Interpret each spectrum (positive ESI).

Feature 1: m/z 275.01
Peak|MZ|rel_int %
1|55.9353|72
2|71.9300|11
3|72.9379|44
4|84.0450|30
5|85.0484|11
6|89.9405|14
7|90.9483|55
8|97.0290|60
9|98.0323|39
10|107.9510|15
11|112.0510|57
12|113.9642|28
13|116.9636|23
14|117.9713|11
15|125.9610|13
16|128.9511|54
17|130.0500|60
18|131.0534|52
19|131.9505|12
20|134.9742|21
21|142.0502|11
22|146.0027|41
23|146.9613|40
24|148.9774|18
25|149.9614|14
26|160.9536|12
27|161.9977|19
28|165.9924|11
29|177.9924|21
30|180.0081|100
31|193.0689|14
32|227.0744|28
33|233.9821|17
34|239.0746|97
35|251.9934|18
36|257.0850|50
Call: Fragments with one fitting formula: 112.0510 C4H6N3O+, 84.0450 C4H6NO+. Commonly read as 84.0450 (glutamate or glutamine fragment), though other structures fit. Retention 16 s.

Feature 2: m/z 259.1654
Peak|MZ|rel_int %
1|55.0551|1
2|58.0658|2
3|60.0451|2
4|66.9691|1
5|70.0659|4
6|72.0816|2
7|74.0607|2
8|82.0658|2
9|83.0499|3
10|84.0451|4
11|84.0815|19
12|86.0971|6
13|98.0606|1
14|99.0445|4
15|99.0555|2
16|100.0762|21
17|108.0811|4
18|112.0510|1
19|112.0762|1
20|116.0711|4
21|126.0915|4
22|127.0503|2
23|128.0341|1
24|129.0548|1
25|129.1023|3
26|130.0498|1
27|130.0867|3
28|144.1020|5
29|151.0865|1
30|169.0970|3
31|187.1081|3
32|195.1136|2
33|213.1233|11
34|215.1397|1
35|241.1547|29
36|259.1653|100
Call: Fragments with one fitting formula: 144.1020 C7H14NO2+, 130.0867 C6H12NO2+, 129.1023 C6H13N2O+, 127.0503 C5H7N2O2+, 126.0915 C7H12NO+, 116.0711 C5H10NO2+, 108.0811 C7H10N+, 100.0762 C5H10NO+, 99.0555 C4H7N2O+, 99.0445 C5H7O2+, 98.0606 C5H8NO+, 86.0971 C5H12N+, 82.0658 C5H8N+, 74.0607 C3H8NO+. Commonly read as 86.0971 (leucine or isoleucine immonium), though other structures fit. Retention 22 s.

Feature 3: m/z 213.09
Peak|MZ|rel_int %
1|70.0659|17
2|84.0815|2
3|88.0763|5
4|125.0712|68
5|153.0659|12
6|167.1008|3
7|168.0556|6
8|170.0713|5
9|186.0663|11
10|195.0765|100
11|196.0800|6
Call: Fragments with one fitting formula: 170.0713 C10H8N3+, 168.0556 C10H6N3+. Retention 23 s.

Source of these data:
Organism: Botrytis cinerea
Mass spectrometer: Q Exactive Plus
Preparation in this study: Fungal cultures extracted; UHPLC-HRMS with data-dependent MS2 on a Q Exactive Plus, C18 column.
Method: UHPLC-HRMS ddMS2 C18 Q Exactive Plus
Dataset: environmental fungi dataset 01
MassIVE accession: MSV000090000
